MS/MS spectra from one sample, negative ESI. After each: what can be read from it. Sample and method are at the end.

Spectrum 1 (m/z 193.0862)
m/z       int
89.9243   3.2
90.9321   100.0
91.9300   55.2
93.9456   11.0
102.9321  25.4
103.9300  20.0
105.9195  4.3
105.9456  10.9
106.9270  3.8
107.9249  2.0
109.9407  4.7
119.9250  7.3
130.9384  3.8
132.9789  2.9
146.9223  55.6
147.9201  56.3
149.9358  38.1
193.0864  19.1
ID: Likely inorganic or metal-containing ion. The spectrum may be mixed. Retention time: 1.9 min. CE 21.5.

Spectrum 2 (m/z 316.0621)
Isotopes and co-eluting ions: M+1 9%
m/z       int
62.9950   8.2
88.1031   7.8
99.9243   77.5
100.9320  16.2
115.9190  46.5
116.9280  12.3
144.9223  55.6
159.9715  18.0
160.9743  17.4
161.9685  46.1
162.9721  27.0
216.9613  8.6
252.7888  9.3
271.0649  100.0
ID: Likely inorganic or metal-containing ion. Retention time: 1.9 min. CE 21.5.

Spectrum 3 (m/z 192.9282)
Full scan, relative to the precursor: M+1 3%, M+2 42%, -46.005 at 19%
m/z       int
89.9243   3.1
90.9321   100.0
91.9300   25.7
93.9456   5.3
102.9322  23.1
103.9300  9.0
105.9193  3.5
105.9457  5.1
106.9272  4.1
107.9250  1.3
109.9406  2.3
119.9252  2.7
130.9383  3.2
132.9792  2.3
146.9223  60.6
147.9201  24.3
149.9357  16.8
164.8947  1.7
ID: Likely inorganic or metal-containing ion. Retention time: 1.9 min. CE 21.5.

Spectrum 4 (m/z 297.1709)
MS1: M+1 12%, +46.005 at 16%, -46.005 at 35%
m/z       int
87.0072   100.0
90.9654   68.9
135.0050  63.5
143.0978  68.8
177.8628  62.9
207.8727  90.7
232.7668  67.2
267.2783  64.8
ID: Tentative composition C16H25O5-. This scan alone may not settle the call. Retention time: 1.9 min. CE 21.5.

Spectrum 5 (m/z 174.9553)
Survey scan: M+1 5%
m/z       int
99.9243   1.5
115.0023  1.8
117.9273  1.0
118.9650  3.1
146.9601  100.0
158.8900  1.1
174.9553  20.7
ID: Likely inorganic or metal-containing ion. Retention time: 1.9 min. CE 21.5.

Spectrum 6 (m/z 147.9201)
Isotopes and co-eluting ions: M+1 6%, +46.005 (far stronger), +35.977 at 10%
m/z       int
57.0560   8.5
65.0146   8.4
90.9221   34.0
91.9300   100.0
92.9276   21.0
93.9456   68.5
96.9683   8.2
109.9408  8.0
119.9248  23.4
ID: Likely inorganic or metal-containing ion. Retention time: 1.9 min. CE 21.5.

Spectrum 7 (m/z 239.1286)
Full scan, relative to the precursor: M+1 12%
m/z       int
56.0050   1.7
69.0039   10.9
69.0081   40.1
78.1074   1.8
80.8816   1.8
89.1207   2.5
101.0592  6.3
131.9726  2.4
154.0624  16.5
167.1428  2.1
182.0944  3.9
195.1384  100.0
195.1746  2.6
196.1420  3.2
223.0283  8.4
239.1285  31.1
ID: Neutral losses: CO2 to 195.1384. Tentative composition C13H19O4-. This scan alone may not settle the call. Retention time: 1.9 min. CE 21.5.

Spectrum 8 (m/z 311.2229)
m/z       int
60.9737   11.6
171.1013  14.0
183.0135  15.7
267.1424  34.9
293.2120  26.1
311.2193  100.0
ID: Neutral losses: H2O to 293.2120. C18H31O4-; most likely C18H32O4 as [M-H]-. No structure assigned. The spectrum may be mixed. Retention time: 1.9 min. CE 21.5.

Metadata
Source: Solanum lycopersicum
Instrument: Thermo Q Exactive Plus Orbitrap
Preparation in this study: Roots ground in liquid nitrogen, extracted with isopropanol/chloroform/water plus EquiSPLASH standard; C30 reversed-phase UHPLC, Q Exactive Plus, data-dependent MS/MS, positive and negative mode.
Sample metadata: material: roots; treatment: hypoxia (48 h waterlogging); extract: isopropanol/chloroform/methanol lipid extraction; method: C30 reversed phase, negative mode; strain: Moneymaker
Project: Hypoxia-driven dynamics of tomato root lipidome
